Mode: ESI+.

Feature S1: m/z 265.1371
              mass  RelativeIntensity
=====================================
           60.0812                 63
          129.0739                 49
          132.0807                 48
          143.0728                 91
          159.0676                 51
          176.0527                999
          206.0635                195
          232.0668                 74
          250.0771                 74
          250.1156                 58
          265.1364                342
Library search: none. Candidate ion formulas, none certain: C14H21N2OS+, score 0.28. Precursor loses C3H9N to 206.0635. Low-mass fragments fit 60.0812 C3H10N+. RT = 1.0 min

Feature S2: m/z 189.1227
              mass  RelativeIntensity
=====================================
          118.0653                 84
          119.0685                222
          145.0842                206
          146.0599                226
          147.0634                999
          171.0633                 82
Reads as siloxane background ion. (p = 0.95). RT = 0.9 min

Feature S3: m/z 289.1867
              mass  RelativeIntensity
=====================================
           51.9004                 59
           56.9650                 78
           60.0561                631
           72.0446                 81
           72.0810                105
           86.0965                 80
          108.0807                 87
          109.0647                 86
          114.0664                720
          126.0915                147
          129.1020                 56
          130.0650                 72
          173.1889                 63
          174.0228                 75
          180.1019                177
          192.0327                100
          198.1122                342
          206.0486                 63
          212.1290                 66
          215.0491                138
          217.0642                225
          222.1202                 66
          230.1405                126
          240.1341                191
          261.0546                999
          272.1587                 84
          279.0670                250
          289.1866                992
Ion C12H25N4O4+, likely [M+H]+ of C12H24N4O4; structure open. Likely class: Carboxylic acids and derivatives. This scan alone may not settle the call. (p = 0.87). RT = 1.0 min.
Peak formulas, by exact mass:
289.1866 = precursor
240.1341 = C11H18N3O3+ (loss of CH7NO)
212.1290 = C11H18NO3+ (loss of CH7N3O)
198.1122 = C10H16NO3+ (loss of C2H9N3O)
180.1019 = C10H14NO2+
130.0650 = C9H8N+
129.1020 = C6H13N2O+
126.0915 = C7H12NO+
114.0664 = C4H8N3O+
109.0647 = C7H9O+
108.0807 = C7H10N+
86.0965 = C5H12N+
72.0810 = C4H10N+
72.0446 = C3H6NO+

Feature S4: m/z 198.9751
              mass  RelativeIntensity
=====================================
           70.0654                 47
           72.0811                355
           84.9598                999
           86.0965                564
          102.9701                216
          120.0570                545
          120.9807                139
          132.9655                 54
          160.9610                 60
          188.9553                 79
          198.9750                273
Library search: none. Formula: undetermined. RT = 1.0 min

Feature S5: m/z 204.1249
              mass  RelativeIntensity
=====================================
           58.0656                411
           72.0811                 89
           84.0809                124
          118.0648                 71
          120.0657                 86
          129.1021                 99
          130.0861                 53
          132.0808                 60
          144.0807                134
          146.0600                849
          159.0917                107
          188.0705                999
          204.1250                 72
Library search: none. Formula: undetermined. Low-mass fragments fit 159.0917 C10H11N2+, 144.0807 C10H10N+, 132.0808 C9H10N+, 129.1021 C6H13N2O+, 120.0657 C4H10NO3+, 84.0809 C5H10N+, 72.0811 C4H10N+, 58.0656 C3H8N+. RT = 0.9 min

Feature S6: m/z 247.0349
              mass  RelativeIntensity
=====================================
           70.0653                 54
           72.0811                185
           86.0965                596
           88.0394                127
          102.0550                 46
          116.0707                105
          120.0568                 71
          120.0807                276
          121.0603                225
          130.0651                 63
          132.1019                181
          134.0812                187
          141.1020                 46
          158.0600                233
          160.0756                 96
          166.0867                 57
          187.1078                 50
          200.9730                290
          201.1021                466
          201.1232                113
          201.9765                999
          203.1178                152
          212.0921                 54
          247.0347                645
Tentative composition C9H9F2N2O2S+. This spectrum alone may not be enough to confirm it. Some main peaks are unassigned, so the spectrum may be mixed. RT = 1.0 min

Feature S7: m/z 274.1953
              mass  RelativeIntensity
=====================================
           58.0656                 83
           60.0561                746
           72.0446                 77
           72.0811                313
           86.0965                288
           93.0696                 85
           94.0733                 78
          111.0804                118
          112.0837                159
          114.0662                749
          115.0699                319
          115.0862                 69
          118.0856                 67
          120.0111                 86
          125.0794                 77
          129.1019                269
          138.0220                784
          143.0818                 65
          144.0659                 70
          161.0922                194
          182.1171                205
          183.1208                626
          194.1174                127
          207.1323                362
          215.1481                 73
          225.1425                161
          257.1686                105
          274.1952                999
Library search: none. Formula: undetermined. Precursor loses NH3 to 257.1686. Low-mass fragments fit 129.1019 C6H13N2O+, 115.0862 C5H11N2O+, 114.0662 C4H8N3O+, 111.0804 C7H11O+, 86.0965 C5H12N+, 72.0811 C4H10N+, 72.0446 C3H6NO+, 58.0656 C3H8N+. Commonly read as 86.0965 (leucine or isoleucine immonium), though other structures fit. RT = 0.8 min

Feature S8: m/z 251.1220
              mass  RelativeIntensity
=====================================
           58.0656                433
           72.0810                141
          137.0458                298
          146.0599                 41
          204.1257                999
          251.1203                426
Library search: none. Candidate ion formulas, none certain: C13H19N2OS+, score 0.32. Low-mass fragments fit 72.0810 C4H10N+, 58.0656 C3H8N+. RT = 0.9 min

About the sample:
Source given for the study: environmental samples
Instrument: Q Exactive
Study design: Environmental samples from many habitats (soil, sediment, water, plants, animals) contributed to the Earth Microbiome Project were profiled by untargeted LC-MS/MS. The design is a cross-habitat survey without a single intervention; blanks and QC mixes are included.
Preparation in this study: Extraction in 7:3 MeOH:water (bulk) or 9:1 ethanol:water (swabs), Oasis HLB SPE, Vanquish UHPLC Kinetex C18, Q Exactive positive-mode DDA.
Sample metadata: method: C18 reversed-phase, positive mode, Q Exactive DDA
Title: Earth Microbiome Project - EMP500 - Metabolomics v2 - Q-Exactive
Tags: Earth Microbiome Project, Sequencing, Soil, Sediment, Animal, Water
